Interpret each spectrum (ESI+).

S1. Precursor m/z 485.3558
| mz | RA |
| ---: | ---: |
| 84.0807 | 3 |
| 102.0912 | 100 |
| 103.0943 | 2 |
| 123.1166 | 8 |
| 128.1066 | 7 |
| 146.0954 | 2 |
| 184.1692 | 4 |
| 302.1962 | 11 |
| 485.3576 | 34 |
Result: [M+H]+ of C26H48N2O6, probably CC1(C)CC(OC(=O)CCC(=O)OC2CC(C)(C)N(CCO)C(C)(C)C2)CC(C)(C)N1CCO. Confidence 0.72. Retention 1.9 min.
Fragment ions: 485.3576 C26H49N2O6+ (precursor); 302.1962 C15H28NO5+ (piece *OC(=O)CCC(=O)OC1CC(C)(C)N(CCO)C(C)(C)C1); 184.1692 C11H22NO+ (piece *C1CC(C)(C)N(CCO)C(C)(C)C1); 128.1066 C7H14NO+; 123.1166 C9H15+; 102.0912 C5H12NO+
Structure candidates for C26H48N2O6 [M+H]+, most likely first: CC1(C)CC(OC(=O)CCC(=O)OC2CC(C)(C)N(CCO)C(C)(C)C2)CC(C)(C)N1CCO, p=0.72; CCON1C(C)(C)CC(OC(=O)CCC(=O)OC2CC(C)(C)N(OCC)C(C)(C)C2)CC1(C)C, p=0.04; none of these, p=0.24

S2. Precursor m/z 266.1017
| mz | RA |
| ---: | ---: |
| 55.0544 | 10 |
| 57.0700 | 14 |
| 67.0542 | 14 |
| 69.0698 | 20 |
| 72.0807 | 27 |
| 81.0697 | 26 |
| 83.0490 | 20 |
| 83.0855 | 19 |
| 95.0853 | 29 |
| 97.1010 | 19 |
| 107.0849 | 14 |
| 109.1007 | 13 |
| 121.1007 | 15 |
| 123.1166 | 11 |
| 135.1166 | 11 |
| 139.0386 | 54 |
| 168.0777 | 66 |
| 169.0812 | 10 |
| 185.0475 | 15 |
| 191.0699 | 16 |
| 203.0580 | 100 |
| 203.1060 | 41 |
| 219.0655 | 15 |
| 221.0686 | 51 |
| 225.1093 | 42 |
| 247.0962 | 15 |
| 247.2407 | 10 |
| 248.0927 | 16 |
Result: Ion formula probably C13H16NO5+. Confidence 0.68. Retention 1.9 min.
Fragment ions: 221.0686 C11H11NO4+•; 219.0655 C12H11O4+ loss of CH5NO; 203.0580 C11H9NO3+•; 191.0699 C11H11O3+ loss of C2H5NO2; 185.0475 C11H7NO2+•; 168.0777 C9H12O3+•; 139.0386 C7H7O3+; 135.1166 C10H15+; 109.1007 C8H13+; 107.0849 C8H11+; 97.1010 C7H13+; 95.0853 C7H11+; 83.0855 C6H11+; 83.0490 C5H7O+; 81.0697 C6H9+; 72.0807 C4H10N+; 69.0698 C5H9+; 67.0542 C5H7+; 57.0700 C4H9+; 55.0544 C4H7+

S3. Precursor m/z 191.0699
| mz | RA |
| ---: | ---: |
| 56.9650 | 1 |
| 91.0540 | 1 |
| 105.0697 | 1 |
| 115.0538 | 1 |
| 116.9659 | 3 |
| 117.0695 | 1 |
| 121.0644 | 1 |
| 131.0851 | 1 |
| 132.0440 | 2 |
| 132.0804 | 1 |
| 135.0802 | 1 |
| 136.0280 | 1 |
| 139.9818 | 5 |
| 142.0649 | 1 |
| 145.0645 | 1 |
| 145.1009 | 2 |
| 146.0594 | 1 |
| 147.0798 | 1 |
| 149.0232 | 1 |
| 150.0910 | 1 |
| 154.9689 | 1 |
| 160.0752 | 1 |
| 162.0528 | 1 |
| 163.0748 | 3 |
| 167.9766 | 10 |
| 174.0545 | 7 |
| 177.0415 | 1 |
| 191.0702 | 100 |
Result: Ion formula probably C11H11O3+. A better scan would help confirm this. Retention 2.1 min.

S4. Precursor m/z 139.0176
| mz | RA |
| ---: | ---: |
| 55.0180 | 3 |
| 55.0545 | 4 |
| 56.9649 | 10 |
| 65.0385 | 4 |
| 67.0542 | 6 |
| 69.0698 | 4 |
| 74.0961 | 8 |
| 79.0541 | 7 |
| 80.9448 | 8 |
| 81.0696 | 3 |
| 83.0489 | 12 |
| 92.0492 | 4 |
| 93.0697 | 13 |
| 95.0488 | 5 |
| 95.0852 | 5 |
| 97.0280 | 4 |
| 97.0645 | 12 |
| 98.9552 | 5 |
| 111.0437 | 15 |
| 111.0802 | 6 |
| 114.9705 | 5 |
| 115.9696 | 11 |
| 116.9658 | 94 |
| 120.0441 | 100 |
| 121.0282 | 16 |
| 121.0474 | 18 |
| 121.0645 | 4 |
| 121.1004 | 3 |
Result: No confident formula. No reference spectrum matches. Retention 2.0 min.

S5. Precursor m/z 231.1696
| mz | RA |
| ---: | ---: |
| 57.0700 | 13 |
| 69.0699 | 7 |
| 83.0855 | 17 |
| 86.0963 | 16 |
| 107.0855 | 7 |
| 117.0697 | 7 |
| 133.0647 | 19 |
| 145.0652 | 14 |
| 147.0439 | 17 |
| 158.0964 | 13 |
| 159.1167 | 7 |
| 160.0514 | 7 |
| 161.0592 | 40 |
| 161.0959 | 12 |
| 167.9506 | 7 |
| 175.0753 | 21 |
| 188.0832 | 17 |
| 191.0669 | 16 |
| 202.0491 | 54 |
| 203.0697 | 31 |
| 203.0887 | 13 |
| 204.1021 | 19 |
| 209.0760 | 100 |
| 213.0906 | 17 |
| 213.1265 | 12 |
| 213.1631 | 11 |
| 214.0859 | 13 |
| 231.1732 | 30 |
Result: Ion formula probably C11H23N2O3+. A better scan would help confirm this. Much of the strong signal is not assigned to this ion. Retention 2.0 min.

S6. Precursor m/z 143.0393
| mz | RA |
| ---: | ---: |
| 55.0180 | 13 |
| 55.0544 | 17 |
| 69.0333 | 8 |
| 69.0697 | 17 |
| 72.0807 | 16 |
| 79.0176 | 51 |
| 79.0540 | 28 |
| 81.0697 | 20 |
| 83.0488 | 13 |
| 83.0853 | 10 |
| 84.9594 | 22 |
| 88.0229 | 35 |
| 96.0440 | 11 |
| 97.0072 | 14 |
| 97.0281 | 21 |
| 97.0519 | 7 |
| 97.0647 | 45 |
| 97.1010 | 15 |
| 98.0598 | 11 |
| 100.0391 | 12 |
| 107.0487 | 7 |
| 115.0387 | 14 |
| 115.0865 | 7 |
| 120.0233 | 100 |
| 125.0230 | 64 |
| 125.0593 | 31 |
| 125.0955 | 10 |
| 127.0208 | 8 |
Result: Small ions: 98.0598 C5H8NO+, 97.0647 C6H9O+, 96.0440 C5H6NO+, 83.0488 C5H7O+, 81.0697 C6H9+, 79.0540 C6H7+, 69.0697 C5H9+, 69.0333 C4H5O+. No confident formula. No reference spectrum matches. Retention 2.1 min.

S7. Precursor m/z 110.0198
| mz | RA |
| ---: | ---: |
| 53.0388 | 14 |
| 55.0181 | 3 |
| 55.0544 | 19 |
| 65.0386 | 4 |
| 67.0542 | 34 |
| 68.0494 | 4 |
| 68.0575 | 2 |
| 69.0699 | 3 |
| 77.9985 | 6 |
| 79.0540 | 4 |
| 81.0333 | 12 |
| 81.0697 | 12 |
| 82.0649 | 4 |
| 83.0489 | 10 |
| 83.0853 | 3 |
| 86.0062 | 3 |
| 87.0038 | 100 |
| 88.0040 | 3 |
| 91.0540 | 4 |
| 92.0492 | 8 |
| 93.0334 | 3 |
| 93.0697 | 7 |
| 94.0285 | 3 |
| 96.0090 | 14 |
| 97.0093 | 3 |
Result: No confident formula. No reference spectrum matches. Retention 2.0 min.

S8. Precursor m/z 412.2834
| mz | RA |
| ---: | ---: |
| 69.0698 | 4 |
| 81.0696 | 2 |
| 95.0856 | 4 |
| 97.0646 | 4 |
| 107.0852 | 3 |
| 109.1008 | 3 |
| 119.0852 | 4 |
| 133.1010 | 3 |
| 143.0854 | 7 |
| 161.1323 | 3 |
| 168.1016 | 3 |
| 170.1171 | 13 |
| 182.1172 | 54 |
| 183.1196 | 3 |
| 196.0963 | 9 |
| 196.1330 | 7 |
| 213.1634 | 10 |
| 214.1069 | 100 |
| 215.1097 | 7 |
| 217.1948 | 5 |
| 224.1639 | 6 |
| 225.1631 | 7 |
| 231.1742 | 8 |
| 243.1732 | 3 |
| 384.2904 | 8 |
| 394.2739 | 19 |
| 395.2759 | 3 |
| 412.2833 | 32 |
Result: The ion is C26H38NO3+. Retention 2.0 min.

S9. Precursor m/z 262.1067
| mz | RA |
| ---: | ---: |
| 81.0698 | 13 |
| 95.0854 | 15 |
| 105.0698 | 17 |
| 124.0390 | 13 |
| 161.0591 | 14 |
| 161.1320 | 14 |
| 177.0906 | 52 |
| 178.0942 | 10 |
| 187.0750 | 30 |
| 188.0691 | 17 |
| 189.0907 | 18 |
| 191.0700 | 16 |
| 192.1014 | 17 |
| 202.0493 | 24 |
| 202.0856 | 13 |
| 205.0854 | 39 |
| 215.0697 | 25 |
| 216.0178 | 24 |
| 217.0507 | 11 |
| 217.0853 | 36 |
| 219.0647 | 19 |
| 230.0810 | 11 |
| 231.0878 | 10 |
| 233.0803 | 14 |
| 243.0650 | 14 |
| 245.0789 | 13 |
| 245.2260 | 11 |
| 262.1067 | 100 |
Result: The ion is C14H16NO4+. A better scan would help confirm this. Confidence 0.97. Retention 2.0 min.
Fragment ions: 262.1067 C14H16NO4+ (precursor); 233.0803 C13H13O4+ loss of CH3N; 231.0878 C13H13NO3+•; 230.0810 C13H12NO3+ loss of CH4O; 219.0647 C12H11O4+ loss of C2H5N; 217.0853 C13H13O3+ loss of CH3NO; 215.0697 C13H11O3+ loss of CH5NO; 205.0854 C12H13O3+ loss of C2H3NO; 202.0856 C12H12NO2+ loss of C2H4O2; 202.0493 C11H8NO3+ loss of C3H8O; 192.1014 C11H14NO2+ loss of C3H2O2; 191.0700 C11H11O3+ loss of C3H5NO; 189.0907 C12H13O2+ loss of C2H3NO2; 188.0691 C11H10NO2+ loss of C3H6O2; 187.0750 C12H11O2+ loss of C2H5NO2; 177.0906 C11H13O2+ loss of C3H3NO2; 161.0591 C10H9O2+; 124.0390 C6H6NO2+; 105.0698 C8H9+; 95.0854 C7H11+; 81.0698 C6H9+

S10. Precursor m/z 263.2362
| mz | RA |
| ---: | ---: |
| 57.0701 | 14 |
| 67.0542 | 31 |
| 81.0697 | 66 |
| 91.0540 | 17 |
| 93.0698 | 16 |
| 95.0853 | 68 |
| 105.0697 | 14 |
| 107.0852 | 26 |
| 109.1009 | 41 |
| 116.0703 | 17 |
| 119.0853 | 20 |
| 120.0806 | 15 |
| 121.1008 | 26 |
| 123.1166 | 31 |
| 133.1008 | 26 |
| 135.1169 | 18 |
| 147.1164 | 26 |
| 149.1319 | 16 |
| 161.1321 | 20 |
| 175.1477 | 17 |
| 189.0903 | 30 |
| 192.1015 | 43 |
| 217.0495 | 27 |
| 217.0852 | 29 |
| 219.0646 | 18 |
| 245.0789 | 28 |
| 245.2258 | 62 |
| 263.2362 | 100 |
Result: Losses from the precursor: H2O to 245.2258. Small ions: 161.1321 C12H17+, 149.1319 C11H17+, 147.1164 C11H15+, 135.1169 C10H15+, 133.1008 C10H13+, 123.1166 C9H15+, 119.0853 C9H11+, 109.1009 C8H13+, 107.0852 C8H11+, 105.0697 C8H9+, 95.0853 C7H11+, 93.0698 C7H9+, 91.0540 C7H7+, 81.0697 C6H9+, 67.0542 C5H7+, 57.0701 C4H9+. No confident formula. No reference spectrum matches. Retention 2.0 min.

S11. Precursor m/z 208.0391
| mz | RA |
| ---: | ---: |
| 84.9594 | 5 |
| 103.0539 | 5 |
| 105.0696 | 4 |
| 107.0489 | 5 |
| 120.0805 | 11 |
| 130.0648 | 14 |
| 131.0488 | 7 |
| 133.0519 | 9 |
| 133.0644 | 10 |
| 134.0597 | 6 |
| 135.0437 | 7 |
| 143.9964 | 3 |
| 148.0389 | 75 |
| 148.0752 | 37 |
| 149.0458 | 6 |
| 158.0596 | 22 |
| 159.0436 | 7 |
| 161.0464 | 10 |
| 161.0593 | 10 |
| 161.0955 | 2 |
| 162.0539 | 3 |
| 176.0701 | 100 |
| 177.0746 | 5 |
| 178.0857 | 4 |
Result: Reads as inorganic or metal-containing ion. A better scan would help confirm this. Confidence 0.75. Retention 2.1 min.

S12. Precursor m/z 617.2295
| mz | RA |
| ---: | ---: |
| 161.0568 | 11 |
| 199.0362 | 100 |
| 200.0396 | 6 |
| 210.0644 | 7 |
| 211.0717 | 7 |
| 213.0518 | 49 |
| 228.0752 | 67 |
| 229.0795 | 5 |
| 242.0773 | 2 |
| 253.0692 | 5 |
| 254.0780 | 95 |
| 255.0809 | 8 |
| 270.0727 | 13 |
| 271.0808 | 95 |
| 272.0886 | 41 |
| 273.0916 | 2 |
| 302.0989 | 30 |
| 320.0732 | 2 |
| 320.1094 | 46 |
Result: Ion formula probably C28H38N2NaO12+. Confidence 0.64. Retention 2.1 min.
Fragment ions: 320.1094 C14H19NNaO6+; 302.0989 C14H17NNaO5+; 272.0886 C13H15NNaO4+; 271.0808 C12H15O7+; 270.0727 C13H13NNaO4+; 254.0780 C13H13NNaO3+; 253.0692 C12H13O6+; 228.0752 C12H13NaO3+•; 213.0518 C11H10NaO3+; 199.0362 C10H8NaO3+; 161.0568 C8H10NaO2+
Structure candidates for C14H19NO6 [2M+Na]+, most likely first: Triticone E, CCC=C1C=CC(=O)C(O)C12C(=O)N(OC)C(C)(O)C2O, p=0.30; none of these, p=0.70

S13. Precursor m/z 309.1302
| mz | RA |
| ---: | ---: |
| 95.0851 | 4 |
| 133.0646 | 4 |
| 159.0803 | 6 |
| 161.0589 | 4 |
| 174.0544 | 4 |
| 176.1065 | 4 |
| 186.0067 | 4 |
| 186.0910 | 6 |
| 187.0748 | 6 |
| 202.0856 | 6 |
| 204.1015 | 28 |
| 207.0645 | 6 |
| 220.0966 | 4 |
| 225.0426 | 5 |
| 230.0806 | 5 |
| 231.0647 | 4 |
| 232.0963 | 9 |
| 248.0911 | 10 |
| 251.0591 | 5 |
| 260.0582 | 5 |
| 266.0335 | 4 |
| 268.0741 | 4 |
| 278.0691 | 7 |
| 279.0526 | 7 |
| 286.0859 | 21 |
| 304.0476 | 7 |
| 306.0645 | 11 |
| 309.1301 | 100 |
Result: Likely calcium adduct ion: CaC14H25N2OS+. Confidence 0.56. Retention 2.1 min.

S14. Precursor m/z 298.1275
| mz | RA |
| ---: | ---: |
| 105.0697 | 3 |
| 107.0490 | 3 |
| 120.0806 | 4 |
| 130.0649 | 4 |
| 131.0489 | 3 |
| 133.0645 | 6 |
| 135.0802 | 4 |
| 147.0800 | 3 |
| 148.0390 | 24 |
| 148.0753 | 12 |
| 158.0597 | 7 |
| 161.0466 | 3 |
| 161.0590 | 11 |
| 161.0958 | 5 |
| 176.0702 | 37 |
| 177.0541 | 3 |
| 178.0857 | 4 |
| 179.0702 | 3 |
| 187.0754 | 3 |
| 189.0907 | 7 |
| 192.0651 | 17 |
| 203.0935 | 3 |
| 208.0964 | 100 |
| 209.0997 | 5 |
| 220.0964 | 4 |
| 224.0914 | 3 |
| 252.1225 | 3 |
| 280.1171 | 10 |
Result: Tentatively Triticone E, CCC=C1C=CC(=O)C(O)C12C(=O)N(OC)C(C)(O)C2O (C14H19NO6, [M+H]+). Confidence 0.53. Retention 2.2 min.
Fragment ions: 280.1171 C14H18NO5+ loss of H2O; 220.0964 C12H14NO3+ loss of C2H6O3; 208.0964 C11H14NO3+ loss of C3H6O3; 192.0651 C10H10NO3+; 189.0907 C12H13O2+; 176.0702 C10H10NO2+; 161.0958 C11H13O+; 161.0590 C10H9O2+; 158.0597 C10H8NO+; 148.0753 C9H10NO+; 148.0390 C8H6NO2+; 133.0645 C9H9O+; 130.0649 C9H8N+
Structure candidates for C14H19NO6 [M+H]+, most likely first: Triticone E, CCC=C1C=CC(=O)C(O)C12C(=O)N(OC)C(C)(O)C2O, p=0.53; none of these, p=0.47

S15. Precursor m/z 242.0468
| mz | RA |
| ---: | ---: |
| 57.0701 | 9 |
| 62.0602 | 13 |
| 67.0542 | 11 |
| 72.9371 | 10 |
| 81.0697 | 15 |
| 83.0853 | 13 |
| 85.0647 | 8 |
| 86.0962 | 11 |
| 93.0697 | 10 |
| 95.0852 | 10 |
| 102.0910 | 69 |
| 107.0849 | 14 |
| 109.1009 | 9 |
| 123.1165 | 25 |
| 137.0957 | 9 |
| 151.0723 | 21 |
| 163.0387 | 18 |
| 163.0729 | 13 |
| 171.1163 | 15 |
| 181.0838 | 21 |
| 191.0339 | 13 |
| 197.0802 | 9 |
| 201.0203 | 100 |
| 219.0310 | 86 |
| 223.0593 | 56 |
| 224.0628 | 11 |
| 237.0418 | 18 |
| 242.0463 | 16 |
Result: Likely iron adduct ion: FeC9H16NO3+. Confidence 0.84. Retention 2.0 min.

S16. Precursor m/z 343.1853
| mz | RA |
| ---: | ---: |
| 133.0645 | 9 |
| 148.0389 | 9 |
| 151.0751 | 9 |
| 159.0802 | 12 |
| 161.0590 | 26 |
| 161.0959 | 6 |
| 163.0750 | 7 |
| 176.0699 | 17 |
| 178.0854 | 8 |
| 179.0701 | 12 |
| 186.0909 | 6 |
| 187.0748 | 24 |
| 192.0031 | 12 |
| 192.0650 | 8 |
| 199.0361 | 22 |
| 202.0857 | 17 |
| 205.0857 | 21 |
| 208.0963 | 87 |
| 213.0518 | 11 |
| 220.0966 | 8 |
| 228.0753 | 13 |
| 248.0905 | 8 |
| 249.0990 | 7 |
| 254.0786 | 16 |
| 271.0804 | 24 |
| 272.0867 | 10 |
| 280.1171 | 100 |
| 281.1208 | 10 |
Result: Ion C16H27N2O6+, likely [M+NH4]+ of C16H23NO6; structure open. Confidence 0.77. Retention 2.0 min.
Fragment ions: 280.1171 C14H18NO5+ loss of C2H9NO; 254.0786 C12H14O6+•; 248.0905 C13H14NO4+ loss of C3H13NO2; 208.0963 C11H14NO3+; 187.0748 C12H11O2+; 186.0909 C12H12NO+; 179.0701 C10H11O3+; 178.0854 C10H12NO2+; 176.0699 C10H10NO2+; 163.0750 C10H11O2+; 161.0959 C11H13O+; 161.0590 C10H9O2+; 159.0802 C11H11O+; 151.0751 C9H11O2+; 148.0389 C8H6NO2+; 133.0645 C9H9O+

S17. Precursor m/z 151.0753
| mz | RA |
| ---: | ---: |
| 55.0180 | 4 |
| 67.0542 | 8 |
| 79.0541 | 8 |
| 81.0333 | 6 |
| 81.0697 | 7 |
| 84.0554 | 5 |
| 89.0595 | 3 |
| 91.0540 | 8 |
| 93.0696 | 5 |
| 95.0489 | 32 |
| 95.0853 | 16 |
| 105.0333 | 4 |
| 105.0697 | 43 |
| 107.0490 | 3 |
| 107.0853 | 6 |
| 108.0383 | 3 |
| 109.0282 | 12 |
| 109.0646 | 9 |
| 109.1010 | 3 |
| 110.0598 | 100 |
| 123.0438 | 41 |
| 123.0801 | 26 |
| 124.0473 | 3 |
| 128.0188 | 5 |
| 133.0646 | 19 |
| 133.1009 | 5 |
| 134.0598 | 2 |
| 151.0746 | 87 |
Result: The ion is C9H11O2+. Confidence 0.94. Retention 2.2 min.
Fragment ions: 151.0746 C9H11O2+ (precursor); 133.0646 C9H9O+ loss of H2O; 123.0801 C8H11O+ loss of CO; 123.0438 C7H7O2+ loss of C2H4; 109.0646 C7H9O+ loss of C2H2O; 109.0282 C6H5O2+ loss of C3H6; 107.0853 C8H11+ loss of CO2; 105.0697 C8H9+ loss of CH2O2; 105.0333 C7H5O+ loss of C2H6O; 95.0853 C7H11+ loss of C2O2; 95.0489 C6H7O+ loss of C3H4O; 93.0696 C7H9+ loss of C2H2O2; 91.0540 C7H7+ loss of C2H4O2; 81.0697 C6H9+ loss of C3H2O2; 81.0333 C5H5O+ loss of C4H6O; 79.0541 C6H7+ loss of C3H4O2; 67.0542 C5H7+ loss of C4H4O2

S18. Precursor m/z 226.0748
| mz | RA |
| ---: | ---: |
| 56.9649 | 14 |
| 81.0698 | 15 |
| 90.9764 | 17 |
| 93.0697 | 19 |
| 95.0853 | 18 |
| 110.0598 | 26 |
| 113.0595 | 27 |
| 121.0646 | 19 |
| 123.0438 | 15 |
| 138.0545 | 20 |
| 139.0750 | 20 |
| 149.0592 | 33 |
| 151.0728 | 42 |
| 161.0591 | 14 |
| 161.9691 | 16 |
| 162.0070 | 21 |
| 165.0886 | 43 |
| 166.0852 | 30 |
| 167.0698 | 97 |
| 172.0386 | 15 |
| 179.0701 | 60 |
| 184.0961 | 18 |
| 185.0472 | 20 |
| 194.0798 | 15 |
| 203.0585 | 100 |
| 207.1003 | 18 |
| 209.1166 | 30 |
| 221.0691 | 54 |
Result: Small ions: 121.0646 C8H9O+, 110.0598 C6H8NO+, 95.0853 C7H11+, 93.0697 C7H9+, 81.0698 C6H9+. No confident formula. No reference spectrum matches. Retention 1.9 min.

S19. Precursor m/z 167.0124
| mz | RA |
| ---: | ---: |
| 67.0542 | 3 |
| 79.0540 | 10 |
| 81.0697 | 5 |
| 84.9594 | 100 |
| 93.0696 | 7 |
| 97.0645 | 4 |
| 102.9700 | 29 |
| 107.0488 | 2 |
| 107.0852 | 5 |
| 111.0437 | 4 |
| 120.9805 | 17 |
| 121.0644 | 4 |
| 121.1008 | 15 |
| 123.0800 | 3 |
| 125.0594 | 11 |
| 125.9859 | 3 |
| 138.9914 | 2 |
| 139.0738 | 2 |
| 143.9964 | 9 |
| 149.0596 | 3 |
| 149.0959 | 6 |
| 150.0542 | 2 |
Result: Likely calcium adduct ion: CaC5H7N2O2+. A better scan would help confirm this. Confidence 0.87. Retention 2.0 min.

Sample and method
Source: Alternaria
MS platform: Q Exactive
Sample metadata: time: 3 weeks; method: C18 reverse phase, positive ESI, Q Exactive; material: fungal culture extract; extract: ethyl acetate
Project: Chemical and Genetic Fungal Diversity
Keywords: LCMS, ALTERNARIA
